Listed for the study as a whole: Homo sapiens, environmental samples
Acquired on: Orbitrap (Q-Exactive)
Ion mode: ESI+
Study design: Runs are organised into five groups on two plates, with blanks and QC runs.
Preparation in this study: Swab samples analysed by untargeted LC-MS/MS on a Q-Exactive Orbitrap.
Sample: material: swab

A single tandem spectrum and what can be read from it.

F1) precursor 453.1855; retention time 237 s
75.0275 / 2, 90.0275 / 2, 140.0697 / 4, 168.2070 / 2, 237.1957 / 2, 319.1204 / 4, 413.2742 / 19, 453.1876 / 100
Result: Best ion formula, uncertain: C24H30NaO7+. This ion alone may not settle the call.
